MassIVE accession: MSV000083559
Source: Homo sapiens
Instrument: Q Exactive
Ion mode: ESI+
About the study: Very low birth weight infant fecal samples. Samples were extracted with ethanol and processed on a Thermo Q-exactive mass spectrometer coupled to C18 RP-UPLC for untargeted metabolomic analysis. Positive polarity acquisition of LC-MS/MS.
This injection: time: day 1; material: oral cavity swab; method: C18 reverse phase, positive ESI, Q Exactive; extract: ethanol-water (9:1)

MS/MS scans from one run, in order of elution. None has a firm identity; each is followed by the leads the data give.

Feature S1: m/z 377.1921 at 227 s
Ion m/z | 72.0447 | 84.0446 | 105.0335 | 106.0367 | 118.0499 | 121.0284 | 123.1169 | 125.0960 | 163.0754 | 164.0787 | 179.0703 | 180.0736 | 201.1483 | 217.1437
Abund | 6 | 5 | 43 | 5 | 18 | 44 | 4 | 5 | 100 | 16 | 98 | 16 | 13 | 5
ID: Small ions: 118.0499 C4H8NO3+, 72.0447 C3H6NO+.

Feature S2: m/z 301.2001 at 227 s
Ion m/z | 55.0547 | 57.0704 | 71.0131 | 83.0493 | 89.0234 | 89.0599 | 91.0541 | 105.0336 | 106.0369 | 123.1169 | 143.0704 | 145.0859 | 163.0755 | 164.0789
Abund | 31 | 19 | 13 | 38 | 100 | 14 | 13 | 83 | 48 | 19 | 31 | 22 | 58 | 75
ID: Best ion formula, uncertain: C16H29O5+. This ion alone may not settle the call.
Annotated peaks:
55.0547 = C4H7+
57.0704 = C4H9+
71.0131 = C3H3O2+
83.0493 = C5H7O+
89.0234 = C3H5O3+
89.0599 = C4H9O2+
91.0541 = C7H7+
105.0336 = C7H5O+ (loss of C9H24O4)
123.1169 = C9H15+ (loss of C7H14O5)
143.0704 = C7H11O3+ (loss of C9H18O2)
145.0859 = C7H13O3+ (loss of C9H16O2)
163.0755 = C10H11O2+ (loss of C6H18O3)

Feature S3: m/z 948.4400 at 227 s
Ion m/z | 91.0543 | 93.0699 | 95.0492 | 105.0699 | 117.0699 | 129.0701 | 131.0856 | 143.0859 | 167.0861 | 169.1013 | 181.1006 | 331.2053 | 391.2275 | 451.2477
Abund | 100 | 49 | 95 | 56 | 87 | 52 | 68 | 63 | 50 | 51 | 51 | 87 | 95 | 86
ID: Small ions: 169.1013 C13H13+, 143.0859 C11H11+, 131.0856 C10H11+, 129.0701 C10H9+, 117.0699 C9H9+, 105.0699 C8H9+, 93.0699 C7H9+, 91.0543 C7H7+. Possible markers: 91.0543 (benzyl or tropylium).

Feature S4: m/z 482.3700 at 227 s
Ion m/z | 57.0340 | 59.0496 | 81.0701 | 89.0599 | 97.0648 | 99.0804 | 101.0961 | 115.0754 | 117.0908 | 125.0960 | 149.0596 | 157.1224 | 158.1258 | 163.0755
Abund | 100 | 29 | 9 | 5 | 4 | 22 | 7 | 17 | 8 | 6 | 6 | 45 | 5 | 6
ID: Likely formula C24H48O8 ([M+NH4]+, ion C24H52NO8+).
Ranked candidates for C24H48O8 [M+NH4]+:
C=CCOCC(C)OCC(C)OCC(C)OCC(C)OCC(C)OCC(C)OCC(C)O (in silico) (0.10)
1,5,9,13,17,21,25,29-octaoxacyclodotriacontane, C1COCCCOCCCOCCCOCCCOCCCOCCCOCCCOC1 (0.08)
other (0.82)
Annotated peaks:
57.0340 = C3H5O+
59.0496 = C3H7O+
81.0701 = C6H9+
89.0599 = C4H9O2+
97.0648 = C6H9O+
99.0804 = C6H11O+
101.0961 = C6H13O+
115.0754 = C6H11O2+
117.0908 = C6H13O2+
125.0960 = C8H13O+
149.0596 = C9H9O2+
157.1224 = C9H17O2+
163.0755 = C10H11O2+

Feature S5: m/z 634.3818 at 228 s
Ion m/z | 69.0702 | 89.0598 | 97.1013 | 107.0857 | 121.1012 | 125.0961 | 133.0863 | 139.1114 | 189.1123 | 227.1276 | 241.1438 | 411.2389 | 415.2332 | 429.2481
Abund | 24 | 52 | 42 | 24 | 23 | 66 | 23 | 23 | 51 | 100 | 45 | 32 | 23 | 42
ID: Best ion formula, uncertain: C31H56NO12+.
Annotated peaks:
69.0702 = C5H9+
89.0598 = C4H9O2+
97.1013 = C7H13+
107.0857 = C8H11+
121.1012 = C9H13+
125.0961 = C8H13O+
133.0863 = C6H13O3+
139.1114 = C9H15O+
189.1123 = C9H17O4+
227.1276 = C12H19O4+
241.1438 = C13H21O4+
411.2389 = C22H35O7+
415.2332 = C21H35O8+
429.2481 = C22H37O8+

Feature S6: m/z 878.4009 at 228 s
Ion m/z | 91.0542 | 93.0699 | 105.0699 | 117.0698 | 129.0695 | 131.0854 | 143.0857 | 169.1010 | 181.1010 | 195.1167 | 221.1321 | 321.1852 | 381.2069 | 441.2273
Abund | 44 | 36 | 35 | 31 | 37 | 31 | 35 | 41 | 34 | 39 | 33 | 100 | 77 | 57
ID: Small ions: 169.1010 C13H13+, 143.0857 C11H11+, 131.0854 C10H11+, 129.0695 C10H9+, 117.0698 C9H9+, 105.0699 C8H9+, 93.0699 C7H9+, 91.0542 C7H7+. Possible markers: 91.0542 (benzyl or tropylium).

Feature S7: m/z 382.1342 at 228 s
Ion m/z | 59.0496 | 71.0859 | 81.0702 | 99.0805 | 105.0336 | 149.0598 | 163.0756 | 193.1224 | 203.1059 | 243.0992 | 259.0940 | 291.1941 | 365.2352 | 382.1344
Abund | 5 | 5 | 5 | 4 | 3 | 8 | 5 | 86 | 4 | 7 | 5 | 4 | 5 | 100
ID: Candidate ion formulas, none certain: C14H24NO11+, score 0.75; C18H25ClN3O2S+, score 0.08. Under C14H24NO11+: fragment formulas: 203.1059 C13H15O2+, 193.1224 C12H17O2+, 163.0756 C10H11O2+, 149.0598 C9H9O2+, 99.0805 C6H11O+, 81.0702 C6H9+, 71.0859 C5H11+, 59.0496 C3H7O+.

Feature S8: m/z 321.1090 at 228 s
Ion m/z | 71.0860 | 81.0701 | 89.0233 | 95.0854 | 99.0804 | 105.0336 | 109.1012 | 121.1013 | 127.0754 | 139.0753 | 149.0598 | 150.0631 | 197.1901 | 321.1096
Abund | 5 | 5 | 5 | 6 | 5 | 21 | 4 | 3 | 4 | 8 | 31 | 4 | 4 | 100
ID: Best ion formula, uncertain: C15H22KO5+.
Annotated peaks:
71.0860 = C5H11+
81.0701 = C6H9+
89.0233 = C3H5O3+
95.0854 = C7H11+
99.0804 = C6H11O+
105.0336 = C7H5O+
109.1012 = C8H13+
121.1013 = C9H13+
127.0754 = C7H11O2+ (loss of C8H11KO3)
139.0753 = C8H11O2+ (loss of C7H11KO3)
149.0598 = C9H9O2+ (loss of C6H13KO3)
321.1096 = C15H22KO5+ (precursor)
